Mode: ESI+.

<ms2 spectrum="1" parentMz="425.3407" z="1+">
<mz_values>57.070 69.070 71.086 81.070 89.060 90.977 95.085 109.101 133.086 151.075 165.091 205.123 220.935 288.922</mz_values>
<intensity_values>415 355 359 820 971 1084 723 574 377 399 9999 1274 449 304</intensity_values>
<ion>"C4H9+" "" "" "C6H9+" "" "" "C7H11+" "C8H13+" "" "" "C10H13O2+" "C13H17O2+" "" ""</ion>
</ms2>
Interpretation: Likely formula C29H44O2 ([M+H]+, ion C29H45O2+). (p = 0.87). Observed at 351 s.
Ranked candidates for C29H44O2 [M+H]+: 48% alpha-Tocotrienol, CC(C)=CCCC(C)=CCCC(C)=CCCC1(C)CCc2c(C)c(O)c(C)c(C)c2O1 | 11% C=C(CCC=C(C)CCC=C(C)CCC=C(C)C)CCc1c(C)c(O)c(C)c(C)c1O | 5% C=CC(=C(C)CCC=C(C)CCCC(C)C)C1(C)CCc2c(C)c(O)c(C)c(C)c2O1 | 36% not listed

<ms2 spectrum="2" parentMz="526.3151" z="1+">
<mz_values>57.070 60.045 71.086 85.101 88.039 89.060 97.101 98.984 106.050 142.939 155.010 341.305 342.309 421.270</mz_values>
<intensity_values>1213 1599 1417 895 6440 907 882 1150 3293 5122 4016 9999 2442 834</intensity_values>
<ion>"C4H9+" "C2H6NO+" "C5H11+" "C6H13+" "C3H6NO2+" "C4H9O2+" "C7H13+" "H4O4P+" "C3H8NO3+" "" "C3H8O5P+" "C21H41O3+" "" "C21H42O6P+"</ion>
</ms2>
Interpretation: A weak lead: LPS 18:0, C24H48NO9P, [M+H]+. (p = 0.82). Observed at 352 s.

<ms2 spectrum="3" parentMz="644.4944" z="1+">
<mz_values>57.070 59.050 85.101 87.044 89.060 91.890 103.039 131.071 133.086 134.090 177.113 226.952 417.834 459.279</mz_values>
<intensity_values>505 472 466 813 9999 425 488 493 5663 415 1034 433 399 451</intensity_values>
<ion>"C4H9+" "C3H7O+" "C6H13+" "C4H7O2+" "C4H9O2+" "" "C4H7O3+" "C6H11O3+" "C6H13O3+" "" "C8H17O4+" "" "" "C20H43O11+"</ion>
</ms2>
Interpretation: Likely formula C32H66O11 ([M+NH4]+, ion C32H70NO11+). Likely class: Organooxygen compounds. (p = 0.86). Observed at 352 s.
Ranked candidates for C32H66O11 [M+NH4]+: 37% CCCCCCCCCCCCOCCOCCOCCOCCOCCOCCOCCOCCOCCOCCO | 6% CC(C)CC(C)CC(CC(C)C)OCCOCCOCCOCCOCCOCCOCCOCCOCCOCCO | 4% CCCCCCCCCCC(C)OCCOCCOCCOCCOCCOCCOCCOCCOCCOCCO (in silico) | 53% not listed

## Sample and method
Sample origin: Homo sapiens
MS platform: Q Exactive
Preparation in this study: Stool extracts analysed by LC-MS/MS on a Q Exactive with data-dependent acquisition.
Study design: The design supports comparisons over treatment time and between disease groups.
Sample metadata: material: feces; clinical group: ulcerative colitis; time: week 1
Dataset: Untargeted Metabolomics Samples UCSD
Accession: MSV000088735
